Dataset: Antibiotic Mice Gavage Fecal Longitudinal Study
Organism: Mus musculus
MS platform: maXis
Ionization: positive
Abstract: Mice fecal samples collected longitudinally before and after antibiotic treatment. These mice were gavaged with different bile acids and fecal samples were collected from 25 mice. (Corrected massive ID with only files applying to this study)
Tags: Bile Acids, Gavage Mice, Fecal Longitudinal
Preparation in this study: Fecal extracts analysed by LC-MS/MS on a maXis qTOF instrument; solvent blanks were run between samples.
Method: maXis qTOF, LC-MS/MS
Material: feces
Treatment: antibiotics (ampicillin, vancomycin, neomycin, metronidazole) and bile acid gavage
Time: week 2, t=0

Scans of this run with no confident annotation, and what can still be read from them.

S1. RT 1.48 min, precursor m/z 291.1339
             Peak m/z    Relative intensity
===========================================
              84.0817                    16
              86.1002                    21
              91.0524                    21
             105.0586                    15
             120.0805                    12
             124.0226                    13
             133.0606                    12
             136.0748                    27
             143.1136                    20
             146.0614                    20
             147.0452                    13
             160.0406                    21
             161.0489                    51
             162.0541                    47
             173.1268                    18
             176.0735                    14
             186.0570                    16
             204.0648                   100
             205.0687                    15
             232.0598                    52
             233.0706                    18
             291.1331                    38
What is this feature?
C15H19N2O4+; most likely C15H18N2O4 as [M+H]+. No structure assigned.

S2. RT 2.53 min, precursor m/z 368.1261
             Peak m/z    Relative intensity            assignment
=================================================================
              91.0556                    19
             100.0410                    15
             106.0659                   100              C7H8N+
             114.0382                    58
             128.0539                    54
             130.0649                    14              C9H8N+
             132.0813                    28             C9H10N+
             134.0610                    19
             146.0622                    22
             147.0931                    33
             158.0604                    15            C10H8NO+
             160.0426                    77          C6H10NO2S+
             162.0512                    12           C4H8N3O4+
             164.0686                    12
             174.0577                    35          C7H12NO2S+
             175.0870                    37          C10H11N2O+
             189.0676                    49
             190.0715                    13
             216.0839                    42           C13H14NS+
             227.1190                    13
             261.0996                    11         C14H15NO4+•
             307.1097                    16        C15H19N2O3S+
Annotation?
C16H22N3O5S+; most likely C16H21N3O5S as [M+H]+. No structure assigned. This scan alone may not settle the call. Confidence 0.83.
Ranked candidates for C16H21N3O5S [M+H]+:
0.39 CC1(C)SC(C(NC(=O)C(N)c2ccccc2)C(=O)O)NC1C(=O)O
0.61 something else

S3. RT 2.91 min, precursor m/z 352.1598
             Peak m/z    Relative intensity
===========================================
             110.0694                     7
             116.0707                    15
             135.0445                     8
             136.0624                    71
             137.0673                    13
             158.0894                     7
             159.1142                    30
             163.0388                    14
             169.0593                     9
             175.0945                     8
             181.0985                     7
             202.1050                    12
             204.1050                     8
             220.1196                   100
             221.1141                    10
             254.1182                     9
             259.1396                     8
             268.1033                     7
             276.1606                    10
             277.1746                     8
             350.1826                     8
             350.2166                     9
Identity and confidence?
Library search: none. No confident formula. By mass alone: 116.0707 C5H10NO2+.
